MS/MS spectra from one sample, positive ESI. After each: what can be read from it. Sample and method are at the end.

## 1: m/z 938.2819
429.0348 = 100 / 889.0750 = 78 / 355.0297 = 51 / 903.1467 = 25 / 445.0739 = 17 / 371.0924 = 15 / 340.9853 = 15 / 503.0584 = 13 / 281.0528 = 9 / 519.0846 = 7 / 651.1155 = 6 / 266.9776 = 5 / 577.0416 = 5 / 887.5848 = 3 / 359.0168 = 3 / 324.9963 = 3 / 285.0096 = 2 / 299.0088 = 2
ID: Reads as siloxane background ion. This scan alone may not settle the call. Retention time: 20.2 min.

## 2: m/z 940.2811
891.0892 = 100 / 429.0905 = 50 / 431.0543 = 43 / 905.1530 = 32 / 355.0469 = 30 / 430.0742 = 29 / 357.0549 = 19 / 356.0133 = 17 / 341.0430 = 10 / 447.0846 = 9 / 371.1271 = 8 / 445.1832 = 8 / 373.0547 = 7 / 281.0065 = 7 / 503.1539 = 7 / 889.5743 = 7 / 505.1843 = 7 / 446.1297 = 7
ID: Reads as siloxane background ion. This scan alone may not settle the call. Retention time: 20.2 min.

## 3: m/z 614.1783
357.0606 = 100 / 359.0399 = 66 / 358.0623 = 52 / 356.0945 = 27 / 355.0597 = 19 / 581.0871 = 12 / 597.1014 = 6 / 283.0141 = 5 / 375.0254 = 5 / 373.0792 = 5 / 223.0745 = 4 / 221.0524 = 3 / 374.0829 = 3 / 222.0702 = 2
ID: Candidate ion formulas, none certain: C29H32N3O10S+ (score 0.08, explains 88%). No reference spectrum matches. Retention time: 20.3 min.

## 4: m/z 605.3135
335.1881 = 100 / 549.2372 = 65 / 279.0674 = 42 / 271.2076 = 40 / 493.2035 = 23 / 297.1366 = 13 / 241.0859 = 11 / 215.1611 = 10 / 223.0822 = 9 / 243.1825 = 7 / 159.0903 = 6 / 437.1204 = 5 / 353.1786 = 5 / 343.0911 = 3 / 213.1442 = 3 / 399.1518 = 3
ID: The ion is C33H51O6P2+. This scan alone may not settle the call. Retention time: 20.3 min.

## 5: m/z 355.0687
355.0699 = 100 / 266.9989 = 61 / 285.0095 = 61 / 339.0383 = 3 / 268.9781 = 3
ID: Reads as siloxane background ion. Retention time: 20.3 min.

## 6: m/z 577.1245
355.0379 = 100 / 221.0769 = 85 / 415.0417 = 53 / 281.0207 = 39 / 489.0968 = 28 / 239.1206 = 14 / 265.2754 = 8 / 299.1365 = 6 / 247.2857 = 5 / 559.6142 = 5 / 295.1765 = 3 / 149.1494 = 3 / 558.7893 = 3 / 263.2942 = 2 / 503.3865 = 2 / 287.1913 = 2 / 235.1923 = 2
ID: Reads as siloxane background ion. This scan alone may not settle the call. Retention time: 20.3 min.

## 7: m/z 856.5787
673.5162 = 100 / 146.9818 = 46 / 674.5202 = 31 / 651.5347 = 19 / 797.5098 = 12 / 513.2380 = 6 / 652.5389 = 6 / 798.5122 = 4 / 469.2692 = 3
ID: Fragment formulas: 797.5098 C45H75NaO8P+, 651.5347 C43H71O4+, 513.2380 C27H39NaO6P+, 146.9818 C2H5NaO4P+. A weak lead: PC 40:6, C48H84NO8P, [M+Na]+. Retention time: 20.1 min.

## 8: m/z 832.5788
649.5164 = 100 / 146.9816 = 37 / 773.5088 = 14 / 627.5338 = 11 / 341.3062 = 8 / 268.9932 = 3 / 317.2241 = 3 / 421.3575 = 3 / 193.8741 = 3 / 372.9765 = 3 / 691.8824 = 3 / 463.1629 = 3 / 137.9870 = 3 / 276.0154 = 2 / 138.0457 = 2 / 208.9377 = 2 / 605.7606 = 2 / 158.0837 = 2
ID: Losses from the precursor: C3H9N to 773.5088. Peaks explained: 773.5088 C43H75NaO8P+, 146.9816 C2H5NaO4P+. The ion is C46H84NNaO8P+. Likely class: Glycerophospholipids. Retention time: 20.5 min.

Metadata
Sample origin: Homo sapiens
This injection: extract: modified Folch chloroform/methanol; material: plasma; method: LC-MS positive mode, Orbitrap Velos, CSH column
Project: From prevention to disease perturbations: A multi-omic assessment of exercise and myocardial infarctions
